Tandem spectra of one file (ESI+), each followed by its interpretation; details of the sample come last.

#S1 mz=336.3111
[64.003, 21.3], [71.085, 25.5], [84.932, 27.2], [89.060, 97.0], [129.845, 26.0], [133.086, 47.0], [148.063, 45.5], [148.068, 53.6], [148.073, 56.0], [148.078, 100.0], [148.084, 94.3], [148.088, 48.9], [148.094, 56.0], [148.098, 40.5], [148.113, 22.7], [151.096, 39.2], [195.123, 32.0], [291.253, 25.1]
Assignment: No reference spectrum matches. No formula scored well. Losses from the precursor: C2H7N to 291.253. Low-mass fragments fit 151.096 C6H15O4+, 133.086 C6H13O3+, 89.060 C4H9O2+, 71.085 C5H11+. Possible markers: 133.086 (polyethylene glycol unit), 89.060 (polyethylene glycol unit). Retention time: 14.9 min.

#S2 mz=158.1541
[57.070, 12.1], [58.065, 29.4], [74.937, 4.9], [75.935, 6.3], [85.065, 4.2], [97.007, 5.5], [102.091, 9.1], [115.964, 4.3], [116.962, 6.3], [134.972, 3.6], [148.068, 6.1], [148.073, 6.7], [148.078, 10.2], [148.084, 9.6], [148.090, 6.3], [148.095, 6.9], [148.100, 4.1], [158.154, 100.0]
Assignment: C9H20NO+; most likely C9H19NO as [M+H]+. No structure assigned. Retention time: 13.0 min.

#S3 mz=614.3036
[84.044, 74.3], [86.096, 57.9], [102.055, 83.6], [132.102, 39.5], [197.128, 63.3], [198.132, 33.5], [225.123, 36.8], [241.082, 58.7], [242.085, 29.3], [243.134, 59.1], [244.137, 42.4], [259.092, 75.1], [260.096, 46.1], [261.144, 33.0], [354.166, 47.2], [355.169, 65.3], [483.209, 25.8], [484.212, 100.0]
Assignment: C27H44N5O11+; most likely C27H43N5O11 as [M+H]+. No structure assigned. Estimated probability 0.85. Retention time: 8.3 min.
Peak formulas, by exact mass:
- m/z 84.044 C4H6NO+
- m/z 86.096 C5H12N+
- m/z 102.055 C4H8NO2+
- m/z 132.102 C6H14NO2+
- m/z 197.128 C10H17N2O2+
- m/z 225.123 C11H17N2O3+
- m/z 241.082 C10H13N2O5+
- m/z 243.134 C11H19N2O4+
- m/z 259.092 C10H15N2O6+
- m/z 261.144 C11H21N2O5+
- m/z 354.166 C16H24N3O6+
- m/z 483.209 C21H31N4O9+ loss of C6H13NO2

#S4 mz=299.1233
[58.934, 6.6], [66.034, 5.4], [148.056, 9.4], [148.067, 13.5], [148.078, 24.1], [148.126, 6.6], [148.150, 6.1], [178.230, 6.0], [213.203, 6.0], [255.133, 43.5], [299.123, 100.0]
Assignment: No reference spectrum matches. No formula scored well. Losses from the precursor: CO2 to 255.133. Low-mass fragments fit 66.034 C4H4N+. Retention time: 12.9 min.

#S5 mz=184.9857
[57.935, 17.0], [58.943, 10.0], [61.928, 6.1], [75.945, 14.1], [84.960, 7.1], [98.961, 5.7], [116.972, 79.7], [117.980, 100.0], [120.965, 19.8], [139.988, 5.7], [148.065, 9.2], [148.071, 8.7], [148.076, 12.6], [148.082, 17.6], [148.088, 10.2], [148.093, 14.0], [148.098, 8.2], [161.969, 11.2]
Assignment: Reads as inorganic or metal-containing ion. This scan alone may not settle the call. Estimated probability 0.78. Retention time: 13.0 min.

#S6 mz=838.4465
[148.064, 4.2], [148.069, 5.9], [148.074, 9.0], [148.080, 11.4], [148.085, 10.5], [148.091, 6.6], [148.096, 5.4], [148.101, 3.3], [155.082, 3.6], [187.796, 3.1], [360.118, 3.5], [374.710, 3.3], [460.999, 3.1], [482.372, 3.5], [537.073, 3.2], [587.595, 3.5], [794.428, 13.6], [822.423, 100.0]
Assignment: The ion is C41H60N9O10+. This scan alone may not settle the call. Retention time: 11.1 min.

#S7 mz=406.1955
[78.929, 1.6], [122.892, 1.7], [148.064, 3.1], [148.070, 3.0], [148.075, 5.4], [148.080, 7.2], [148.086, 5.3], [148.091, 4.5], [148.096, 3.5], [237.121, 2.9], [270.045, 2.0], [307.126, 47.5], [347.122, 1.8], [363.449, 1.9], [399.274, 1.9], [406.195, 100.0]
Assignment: C18H29N3NaO6+; most likely C18H29N3O6 as [M+Na]+. No structure assigned. Another ion of the same compound would help confirm this. Estimated probability 0.90. Retention time: 10.1 min.
Peak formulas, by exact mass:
- m/z 237.121 C10H18N2NaO3+ loss of C8H11NO3
- m/z 307.126 C13H20N2NaO5+ loss of C5H9NO
- m/z 406.195 C18H29N3NaO6+ precursor

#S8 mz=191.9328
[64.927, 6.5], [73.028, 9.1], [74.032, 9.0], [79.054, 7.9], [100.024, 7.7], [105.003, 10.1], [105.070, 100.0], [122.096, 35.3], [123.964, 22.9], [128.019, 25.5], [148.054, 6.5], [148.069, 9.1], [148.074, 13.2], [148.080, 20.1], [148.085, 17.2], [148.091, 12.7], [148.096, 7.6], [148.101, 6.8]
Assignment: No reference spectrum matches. No formula scored well. Retention time: 10.5 min.

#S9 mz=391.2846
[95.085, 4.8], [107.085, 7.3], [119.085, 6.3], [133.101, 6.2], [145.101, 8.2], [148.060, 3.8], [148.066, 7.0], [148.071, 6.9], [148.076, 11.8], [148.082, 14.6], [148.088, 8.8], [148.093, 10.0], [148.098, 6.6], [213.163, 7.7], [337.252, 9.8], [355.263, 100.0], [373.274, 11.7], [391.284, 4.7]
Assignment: C24H39O4+; most likely C24H38O4 as [M+H]+. No structure assigned. Estimated probability 0.73. Retention time: 13.5 min.
Peak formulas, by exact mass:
- m/z 95.085 C7H11+
- m/z 107.085 C8H11+
- m/z 119.085 C9H11+
- m/z 133.101 C10H13+
- m/z 145.101 C11H13+
- m/z 213.163 C16H21+ loss of C8H18O4
- m/z 337.252 C24H33O+ loss of 3 H2O
- m/z 355.263 C24H35O2+ loss of 2 H2O
- m/z 373.274 C24H37O3+ loss of H2O
- m/z 391.284 C24H39O4+ precursor

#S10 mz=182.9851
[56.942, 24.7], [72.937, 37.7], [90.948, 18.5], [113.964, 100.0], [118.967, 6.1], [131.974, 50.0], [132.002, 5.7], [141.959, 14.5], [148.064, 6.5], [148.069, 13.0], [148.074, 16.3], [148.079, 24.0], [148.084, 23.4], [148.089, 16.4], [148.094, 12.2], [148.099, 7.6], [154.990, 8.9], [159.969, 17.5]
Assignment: Reads as inorganic or metal-containing ion. Estimated probability 0.80. Retention time: 15.5 min.

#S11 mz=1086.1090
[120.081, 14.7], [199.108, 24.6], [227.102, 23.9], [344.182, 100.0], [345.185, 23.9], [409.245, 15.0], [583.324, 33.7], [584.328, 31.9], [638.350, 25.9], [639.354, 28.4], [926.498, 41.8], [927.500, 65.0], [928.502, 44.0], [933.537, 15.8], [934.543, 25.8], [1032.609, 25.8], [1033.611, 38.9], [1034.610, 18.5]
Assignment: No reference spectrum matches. No formula scored well. Low-mass fragments fit 120.081 C8H10N+. Retention time: 12.3 min.

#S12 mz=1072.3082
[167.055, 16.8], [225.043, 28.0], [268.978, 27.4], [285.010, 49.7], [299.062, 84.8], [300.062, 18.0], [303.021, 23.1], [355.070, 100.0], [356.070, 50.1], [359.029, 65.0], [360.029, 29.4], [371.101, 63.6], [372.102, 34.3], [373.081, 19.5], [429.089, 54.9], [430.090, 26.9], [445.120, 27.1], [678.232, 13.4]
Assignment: Reads as siloxane background ion. Estimated probability 0.95. Retention time: 16.3 min.

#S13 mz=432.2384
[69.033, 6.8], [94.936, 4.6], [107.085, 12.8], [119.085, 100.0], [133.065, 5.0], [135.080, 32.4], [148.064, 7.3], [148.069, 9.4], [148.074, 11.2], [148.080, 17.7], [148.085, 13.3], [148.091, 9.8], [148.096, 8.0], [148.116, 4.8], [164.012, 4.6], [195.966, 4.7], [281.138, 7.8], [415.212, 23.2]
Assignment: Tentative composition C24H34NO6+. Estimated probability 0.55. Retention time: 14.1 min.
Peak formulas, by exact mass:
- m/z 69.033 C4H5O+
- m/z 107.085 C8H11+
- m/z 119.085 C9H11+
- m/z 133.065 C9H9O+
- m/z 135.080 C9H11O+
- m/z 281.138 C15H21O5+ loss of C9H13NO
- m/z 415.212 C24H31O6+ loss of NH3

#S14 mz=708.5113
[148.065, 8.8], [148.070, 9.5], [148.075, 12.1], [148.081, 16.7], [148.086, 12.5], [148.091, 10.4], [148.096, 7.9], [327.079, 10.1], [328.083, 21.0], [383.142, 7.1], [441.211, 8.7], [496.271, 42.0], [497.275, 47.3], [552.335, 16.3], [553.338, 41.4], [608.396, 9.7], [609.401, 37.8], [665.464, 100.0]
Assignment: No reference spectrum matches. No formula scored well. Retention time: 16.8 min.

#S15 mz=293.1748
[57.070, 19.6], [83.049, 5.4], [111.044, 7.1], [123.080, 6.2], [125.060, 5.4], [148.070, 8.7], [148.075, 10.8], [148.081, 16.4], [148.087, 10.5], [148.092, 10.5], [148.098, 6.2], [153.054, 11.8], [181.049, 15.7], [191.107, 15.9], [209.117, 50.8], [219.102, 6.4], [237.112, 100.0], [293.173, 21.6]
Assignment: Tentative composition C17H25O4+. Another ion of the same compound would help confirm this. Estimated probability 0.80. Retention time: 13.7 min.
Peak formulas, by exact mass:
- m/z 57.070 C4H9+
- m/z 83.049 C5H7O+
- m/z 111.044 C6H7O2+ loss of C11H18O2
- m/z 123.080 C8H11O+ loss of C9H14O3
- m/z 125.060 C7H9O2+ loss of C10H16O2
- m/z 153.054 C8H9O3+ loss of C9H16O
- m/z 181.049 C9H9O4+ loss of C8H16
- m/z 191.107 C12H15O2+ loss of C5H10O2
- m/z 209.117 C12H17O3+ loss of C5H8O
- m/z 219.102 C13H15O3+ loss of C4H10O
- m/z 237.112 C13H17O4+ loss of C4H8
- m/z 293.173 C17H25O4+ precursor

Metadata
Organism: Escherichia coli
MS platform: Orbitrap Fusion Lumos
Preparation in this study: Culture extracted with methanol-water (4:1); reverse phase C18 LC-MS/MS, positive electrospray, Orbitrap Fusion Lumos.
Material: bacterial culture
Treatment: untreated
Genotype: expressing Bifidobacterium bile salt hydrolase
Bile acid set: unconjugated (CD)
Strain: BL21(DE3)
Extract: methanol-water (4:1)
Method: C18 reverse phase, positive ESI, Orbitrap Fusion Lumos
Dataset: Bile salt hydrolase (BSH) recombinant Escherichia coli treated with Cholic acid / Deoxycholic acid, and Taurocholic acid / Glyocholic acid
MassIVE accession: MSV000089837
